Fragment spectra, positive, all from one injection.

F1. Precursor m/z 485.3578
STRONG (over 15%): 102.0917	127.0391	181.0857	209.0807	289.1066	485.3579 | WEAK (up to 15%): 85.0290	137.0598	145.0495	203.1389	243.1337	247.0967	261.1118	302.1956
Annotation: [M+H]+ of C26H48N2O6; a weak lead is CC1(C)CC(OC(=O)CCC(=O)OC2CC(C)(C)N(CCO)C(C)(C)C2)CC(C)(C)N1CCO or something close to it. Retention time: 121 s.
Peak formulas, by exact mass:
85.0290 C4H5O2+
102.0917 C5H12NO+
127.0391 C6H7O3+
137.0598 C8H9O2+
145.0495 C6H9O4+
181.0857 C10H13O3+
203.1389 C9H19N2O3+
209.0807 C11H13O4+
243.1337 C11H19N2O4+
247.0967 C14H15O4+
261.1118 C15H17O4+
302.1956 C15H28NO5+
485.3579 C26H49N2O6+ precursor
Possible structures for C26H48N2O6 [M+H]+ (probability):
CC1(C)CC(OC(=O)CCC(=O)OC2CC(C)(C)N(CCO)C(C)(C)C2)CC(C)(C)N1CCO 0.35
something else 0.65

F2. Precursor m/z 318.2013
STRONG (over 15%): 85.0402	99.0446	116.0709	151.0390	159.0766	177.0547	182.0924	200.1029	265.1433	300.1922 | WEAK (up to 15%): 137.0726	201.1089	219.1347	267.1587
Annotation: Losses from the precursor: H2O to 300.1922. Low-mass fragments fit 159.0766 C6H11N2O3+, 116.0709 C5H10NO2+, 99.0446 C5H7O2+, 85.0402 C3H5N2O+. Retention time: 120 s.

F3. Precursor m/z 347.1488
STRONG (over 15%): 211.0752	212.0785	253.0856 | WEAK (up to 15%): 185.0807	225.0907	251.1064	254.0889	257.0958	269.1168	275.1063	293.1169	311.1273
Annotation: [M+H]+ of C19H22O6; a weak lead is Oc1ccc2cc1-c1cc(ccc1O)CC(O)C(O)CC(O)C(O)C2 or something close to it. Retention time: 119 s.
Peak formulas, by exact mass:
185.0807 C9H13O4+
211.0752 C14H11O2+
225.0907 C15H13O2+
251.1064 C17H15O2+ (C2H8O4 lost)
253.0856 C16H13O3+ (C3H10O3 lost)
257.0958 C19H13O+ (H10O5 lost)
269.1168 C17H17O3+ (C2H6O3 lost)
275.1063 C19H15O2+ (H8O4 lost)
293.1169 C19H17O3+ (3 H2O lost)
311.1273 C19H19O4+ (2 H2O lost)
Possible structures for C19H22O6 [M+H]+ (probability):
Oc1ccc2cc1-c1cc(ccc1O)CC(O)C(O)CC(O)C(O)C2 0.35
Oc1ccc2cc1-c1cc(ccc1O)CC(O)C(O)C(O)CC(O)C2 0.11
something else 0.54

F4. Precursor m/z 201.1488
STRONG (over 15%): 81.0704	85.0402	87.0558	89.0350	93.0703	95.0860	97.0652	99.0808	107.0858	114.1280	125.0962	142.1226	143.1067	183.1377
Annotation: Likely formula C11H20O3 ([M+H]+, ion C11H21O3+). Retention time: 119 s.
Peak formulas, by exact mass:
81.0704 C6H9+
93.0703 C7H9+
95.0860 C7H11+
97.0652 C6H9O+
99.0808 C6H11O+
107.0858 C8H11+ (C3H10O3 lost)
125.0962 C8H13O+ (C3H8O2 lost)
143.1067 C8H15O2+ (C3H6O lost)
183.1377 C11H19O2+ (H2O lost)

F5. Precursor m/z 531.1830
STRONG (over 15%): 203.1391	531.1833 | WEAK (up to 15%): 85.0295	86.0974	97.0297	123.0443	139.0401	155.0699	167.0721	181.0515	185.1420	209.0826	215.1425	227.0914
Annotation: Ion formula probably C25H32NaO11+. Another ion of the same compound would help confirm this. Retention time: 120 s.

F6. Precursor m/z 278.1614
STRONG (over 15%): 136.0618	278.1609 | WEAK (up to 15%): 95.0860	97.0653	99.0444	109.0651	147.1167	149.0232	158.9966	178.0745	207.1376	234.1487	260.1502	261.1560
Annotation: Formula candidates: C13H20N5O2+, score 0.87. The first would be C13H19N5O2 as [M+H]+. Under C13H20N5O2+: main product ions: 260.1502 C13H18N5O+, 136.0618 C5H6N5+, 109.0651 C7H9O+, 99.0444 C5H7O2+, 97.0653 C6H9O+, 95.0860 C7H11+. Losses from the precursor: H2O to 260.1502. Retention time: 121 s.

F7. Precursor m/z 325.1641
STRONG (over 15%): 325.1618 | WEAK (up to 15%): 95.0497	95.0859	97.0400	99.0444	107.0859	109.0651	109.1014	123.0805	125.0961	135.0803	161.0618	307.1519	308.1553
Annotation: Likely formula C15H26O6 ([M+Na]+, ion C15H26NaO6+). Retention time: 120 s.
Peak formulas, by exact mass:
95.0497 C6H7O+
95.0859 C7H11+
99.0444 C5H7O2+
107.0859 C8H11+
109.0651 C7H9O+
109.1014 C8H13+
123.0805 C8H11O+
125.0961 C8H13O+
135.0803 C9H11O+
307.1519 C15H24NaO5+ (H2O lost)
325.1618 C15H26NaO6+ precursor

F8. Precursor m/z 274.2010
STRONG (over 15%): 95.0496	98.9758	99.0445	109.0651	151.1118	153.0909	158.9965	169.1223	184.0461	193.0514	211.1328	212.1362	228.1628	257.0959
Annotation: Ion formula probably C14H28NO4+. This scan alone may not settle the call. Retention time: 119 s.

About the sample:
Source: Homo sapiens
MS platform: Q Exactive
Preparation in this study: Skin swabs extracted and analysed by untargeted LC-MS/MS on a Q Exactive.
Material: skin swab
Data set: MS Person Group 2
Accession: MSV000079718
